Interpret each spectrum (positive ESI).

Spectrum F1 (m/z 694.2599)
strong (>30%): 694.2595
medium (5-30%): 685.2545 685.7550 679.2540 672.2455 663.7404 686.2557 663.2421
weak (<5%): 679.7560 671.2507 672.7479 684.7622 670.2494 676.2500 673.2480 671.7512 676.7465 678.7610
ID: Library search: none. No confident formula. Precursor loses H2O to 676.2500. Elutes at 2.1 min.

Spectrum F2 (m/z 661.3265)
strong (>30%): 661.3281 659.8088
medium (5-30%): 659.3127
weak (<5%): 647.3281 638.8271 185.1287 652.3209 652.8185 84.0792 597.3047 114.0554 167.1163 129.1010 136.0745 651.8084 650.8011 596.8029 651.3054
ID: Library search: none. No confident formula. Elutes at 2.2 min.

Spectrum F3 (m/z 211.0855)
strong (>30%): 211.0854 [C13H11N2O+ (precursor)] 168.0675 [C11H8N2+•] 196.0621 [C12H8N2O+•]
medium (5-30%): 183.0904 [C12H11N2+ loss of CO] 197.0665 169.0714 184.0950
weak (<5%): 182.0822 193.0723 127.9544 110.0721 145.9652 151.9877 68.0512 141.0545 86.0976 98.0967 167.0732
ID: C13H11N2O+; most likely C13H10N2O as [M+H]+. No structure assigned. A better scan would help confirm this. Confidence 0.84. Elutes at 1.9 min.
Candidates, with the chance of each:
Pyocyanin, C[n+]1c2ccccc2nc2c([O-])cccc21 as [M+H]+ 0.30
C[n+]1c2ccccc2nc2cc(O)ccc21 as [M]+ 0.07
2-Methoxyphenazine, COc1ccc2nc3ccccc3nc2c1 as [M+H]+ 0.04
other 0.59

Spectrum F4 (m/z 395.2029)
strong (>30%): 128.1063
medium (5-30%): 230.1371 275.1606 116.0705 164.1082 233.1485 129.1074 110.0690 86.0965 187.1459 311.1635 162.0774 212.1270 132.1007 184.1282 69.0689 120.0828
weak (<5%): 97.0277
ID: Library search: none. No confident formula. Fragments with one fitting formula: 128.1063 C7H14NO+, 116.0705 C5H10NO2+, 86.0965 C5H12N+, 69.0689 C5H9+. Elutes at 2.3 min.

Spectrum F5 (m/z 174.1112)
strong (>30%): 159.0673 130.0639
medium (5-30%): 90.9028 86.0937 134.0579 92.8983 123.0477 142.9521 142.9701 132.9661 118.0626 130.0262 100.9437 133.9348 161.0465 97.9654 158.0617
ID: The ion is C8H16NO3+. A better scan would help confirm this. Some main peaks are unassigned, so the spectrum may be mixed. Elutes at 2.7 min.

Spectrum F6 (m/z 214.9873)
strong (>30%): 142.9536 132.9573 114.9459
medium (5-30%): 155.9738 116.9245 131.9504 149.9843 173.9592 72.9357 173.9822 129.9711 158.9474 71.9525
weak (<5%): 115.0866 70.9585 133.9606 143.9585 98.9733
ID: Likely inorganic or metal-containing ion. Confidence 0.80. Elutes at 2.3 min.

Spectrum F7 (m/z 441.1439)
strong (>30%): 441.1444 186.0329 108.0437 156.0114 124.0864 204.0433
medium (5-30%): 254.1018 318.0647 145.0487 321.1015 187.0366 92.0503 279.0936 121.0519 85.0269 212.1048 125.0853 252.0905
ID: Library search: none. No confident formula. Fragments with one fitting formula: 108.0437 C6H6NO+. Elutes at 2.3 min.

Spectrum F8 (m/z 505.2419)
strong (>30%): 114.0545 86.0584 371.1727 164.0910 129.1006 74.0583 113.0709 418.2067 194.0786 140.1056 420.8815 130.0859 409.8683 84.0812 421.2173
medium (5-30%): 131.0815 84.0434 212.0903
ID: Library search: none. No confident formula. Fragments with one fitting formula: 130.0859 C6H12NO2+, 114.0545 C5H8NO2+, 113.0709 C5H9N2O+, 84.0434 C4H6NO+. Commonly read as 84.0434 (glutamate or glutamine fragment), though other structures fit. Elutes at 2.1 min.

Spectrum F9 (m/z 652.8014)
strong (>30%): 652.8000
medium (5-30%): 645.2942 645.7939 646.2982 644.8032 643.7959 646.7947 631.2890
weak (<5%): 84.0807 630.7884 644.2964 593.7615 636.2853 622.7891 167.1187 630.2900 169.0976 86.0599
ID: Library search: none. No confident formula. Precursor loses CH2O to 622.7891. Fragments with one fitting formula: 86.0599 C4H8NO+, 84.0807 C5H10N+. Commonly read as 84.0807 (lysine or pipecolate immonium), though other structures fit. Elutes at 2.2 min.

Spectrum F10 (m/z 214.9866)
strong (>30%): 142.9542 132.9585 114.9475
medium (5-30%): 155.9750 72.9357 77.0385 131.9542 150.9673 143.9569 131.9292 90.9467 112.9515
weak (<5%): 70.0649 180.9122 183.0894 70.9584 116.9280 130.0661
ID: Likely inorganic or metal-containing ion. Confidence 0.80. Elutes at 2.4 min.

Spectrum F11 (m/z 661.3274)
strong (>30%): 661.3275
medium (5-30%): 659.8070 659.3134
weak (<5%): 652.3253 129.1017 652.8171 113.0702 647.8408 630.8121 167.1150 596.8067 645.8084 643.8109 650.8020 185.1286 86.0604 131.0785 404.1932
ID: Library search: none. No confident formula. Fragments with one fitting formula: 129.1017 C6H13N2O+, 113.0702 C5H9N2O+. Elutes at 2.2 min.

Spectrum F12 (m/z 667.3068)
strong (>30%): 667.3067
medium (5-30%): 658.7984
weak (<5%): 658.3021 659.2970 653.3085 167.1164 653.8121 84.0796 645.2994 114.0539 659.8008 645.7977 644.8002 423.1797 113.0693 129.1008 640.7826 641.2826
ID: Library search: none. No confident formula. Fragments with one fitting formula: 114.0539 C5H8NO2+, 84.0796 C5H10N+. Commonly read as 84.0796 (lysine or pipecolate immonium), though other structures fit. Elutes at 2.1 min.

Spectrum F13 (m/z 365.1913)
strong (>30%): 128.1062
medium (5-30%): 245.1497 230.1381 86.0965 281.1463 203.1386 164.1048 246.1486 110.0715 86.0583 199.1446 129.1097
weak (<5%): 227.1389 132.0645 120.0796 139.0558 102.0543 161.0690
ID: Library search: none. No confident formula. Fragments with one fitting formula: 128.1062 C7H14NO+, 86.0965 C5H12N+. Elutes at 2.3 min.

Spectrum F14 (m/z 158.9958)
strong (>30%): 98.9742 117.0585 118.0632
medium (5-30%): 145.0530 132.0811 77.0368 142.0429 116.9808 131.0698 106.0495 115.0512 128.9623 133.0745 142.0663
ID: Probably not a sample metabolite as such: iron adduct ion, FeC2H7N4O+. A better scan would help confirm this. Confidence 0.74. Elutes at 2.4 min.

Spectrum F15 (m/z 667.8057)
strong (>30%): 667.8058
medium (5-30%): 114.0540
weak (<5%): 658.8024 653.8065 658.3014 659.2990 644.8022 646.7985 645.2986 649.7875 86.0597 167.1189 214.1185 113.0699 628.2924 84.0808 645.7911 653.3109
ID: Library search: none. No confident formula. Fragments with one fitting formula: 114.0540 C5H8NO2+, 113.0699 C5H9N2O+, 86.0597 C4H8NO+, 84.0808 C5H10N+. Commonly read as 84.0808 (lysine or pipecolate immonium), though other structures fit. Elutes at 2.4 min.

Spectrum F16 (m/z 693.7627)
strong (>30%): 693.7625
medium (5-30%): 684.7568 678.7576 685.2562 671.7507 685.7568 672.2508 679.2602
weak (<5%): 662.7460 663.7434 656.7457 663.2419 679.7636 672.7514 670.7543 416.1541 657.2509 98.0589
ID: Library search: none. No confident formula. Elutes at 2.1 min.

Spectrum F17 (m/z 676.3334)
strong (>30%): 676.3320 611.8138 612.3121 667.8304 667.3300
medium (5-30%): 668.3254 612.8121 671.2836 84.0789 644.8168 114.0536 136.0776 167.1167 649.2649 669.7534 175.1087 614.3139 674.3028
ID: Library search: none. No confident formula. Fragments with one fitting formula: 114.0536 C5H8NO2+. Elutes at 2.2 min.

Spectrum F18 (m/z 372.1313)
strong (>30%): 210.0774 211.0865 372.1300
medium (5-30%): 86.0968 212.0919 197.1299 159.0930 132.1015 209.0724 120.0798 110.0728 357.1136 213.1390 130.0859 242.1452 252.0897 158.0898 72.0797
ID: Ion formula probably C20H17F3N3O+. A better scan would help confirm this. Elutes at 2.8 min.

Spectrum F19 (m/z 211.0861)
strong (>30%): 211.0863 [C13H11N2O+ (precursor)] 168.0670 [C11H8N2+•] 196.0624 [C12H8N2O+•] 183.0909 [C12H11N2+ loss of CO]
medium (5-30%): 184.0940 123.0119 124.9956 169.0715 108.0875 85.9444 104.0551 130.9634 120.0452
weak (<5%): 95.0612 112.0931 142.0625 168.0323 193.0786
ID: C13H11N2O+; most likely C13H10N2O as [M+H]+. No structure assigned. A better scan would help confirm this. Confidence 0.84. Elutes at 1.9 min.
Candidates, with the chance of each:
Pyocyanin, C[n+]1c2ccccc2nc2c([O-])cccc21 as [M+H]+ 0.30
C[n+]1c2ccccc2nc2cc(O)ccc21 as [M]+ 0.07
2-Methoxyphenazine, COc1ccc2nc3ccccc3nc2c1 as [M+H]+ 0.04
other 0.59

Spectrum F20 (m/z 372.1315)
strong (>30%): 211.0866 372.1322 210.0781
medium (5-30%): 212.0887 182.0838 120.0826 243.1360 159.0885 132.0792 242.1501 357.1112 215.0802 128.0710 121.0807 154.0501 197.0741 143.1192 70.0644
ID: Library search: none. No confident formula. Precursor loses C6H10O5 to 210.0781. Fragments with one fitting formula: 132.0792 C9H10N+, 70.0644 C4H8N+. Elutes at 2.8 min.

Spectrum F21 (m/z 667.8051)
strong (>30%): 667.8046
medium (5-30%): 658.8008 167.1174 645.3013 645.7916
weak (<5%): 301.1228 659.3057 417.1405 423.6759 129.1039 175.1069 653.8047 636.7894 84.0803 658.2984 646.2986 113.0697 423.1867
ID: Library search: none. No confident formula. Fragments with one fitting formula: 167.1174 C9H15N2O+, 113.0697 C5H9N2O+, 84.0803 C5H10N+. Commonly read as 84.0803 (lysine or pipecolate immonium), though other structures fit. Elutes at 2.3 min.

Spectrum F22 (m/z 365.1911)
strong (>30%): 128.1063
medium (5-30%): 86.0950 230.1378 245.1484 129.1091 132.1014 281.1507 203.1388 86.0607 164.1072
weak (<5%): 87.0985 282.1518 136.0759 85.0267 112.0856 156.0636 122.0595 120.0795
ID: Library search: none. No confident formula. Fragments with one fitting formula: 132.1014 C6H14NO2+, 128.1063 C7H14NO+. Elutes at 2.3 min.

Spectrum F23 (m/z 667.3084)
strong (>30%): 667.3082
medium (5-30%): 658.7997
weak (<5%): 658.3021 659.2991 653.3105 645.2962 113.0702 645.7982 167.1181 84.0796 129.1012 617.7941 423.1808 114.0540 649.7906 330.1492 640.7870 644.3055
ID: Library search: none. No confident formula. Fragments with one fitting formula: 114.0540 C5H8NO2+, 113.0702 C5H9N2O+, 84.0796 C5H10N+. Commonly read as 84.0796 (lysine or pipecolate immonium), though other structures fit. Elutes at 2.1 min.

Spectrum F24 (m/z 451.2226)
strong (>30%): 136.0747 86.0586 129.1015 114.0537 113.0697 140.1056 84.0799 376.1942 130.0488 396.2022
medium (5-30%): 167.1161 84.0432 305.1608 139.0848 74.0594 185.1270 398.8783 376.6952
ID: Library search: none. No confident formula. Fragments with one fitting formula: 130.0488 C5H8NO3+, 129.1015 C6H13N2O+, 114.0537 C5H8NO2+, 113.0697 C5H9N2O+, 84.0799 C5H10N+, 84.0432 C4H6NO+, 74.0594 C3H8NO+. Commonly read as 84.0799 (lysine or pipecolate immonium), 84.0432 (glutamate or glutamine fragment), though other structures fit. Elutes at 2.1 min.

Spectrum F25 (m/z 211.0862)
strong (>30%): 211.0856 [C13H11N2O+ (precursor)] 168.0679 [C11H8N2+•] 196.0624 [C12H8N2O+•] 183.0921
medium (5-30%): 184.0941 169.0694 197.0658 182.0824 [C12H10N2+•]
weak (<5%): 154.0909 127.9552 112.9490 88.0765 113.0354 194.1257 144.0659 132.0811 152.9848 124.0348
ID: C13H11N2O+; most likely C13H10N2O as [M+H]+. No structure assigned. A better scan would help confirm this. Confidence 0.85. Elutes at 1.9 min.
Candidates, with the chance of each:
Pyocyanin, C[n+]1c2ccccc2nc2c([O-])cccc21 as [M+H]+ 0.29
C[n+]1c2ccccc2nc2cc(O)ccc21 as [M]+ 0.08
other 0.63

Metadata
Organism or sample type: Pseudomonas aeruginosa
MS platform: impact
Study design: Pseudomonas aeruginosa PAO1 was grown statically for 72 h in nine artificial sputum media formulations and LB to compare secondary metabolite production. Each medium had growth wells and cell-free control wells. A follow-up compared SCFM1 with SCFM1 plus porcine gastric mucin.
Run details: strain: PAO1; time: 72 h; setting: static 24-well plate, 37 C; medium: SCFM1 artificial sputum medium; porcine gastric mucin: none
Study: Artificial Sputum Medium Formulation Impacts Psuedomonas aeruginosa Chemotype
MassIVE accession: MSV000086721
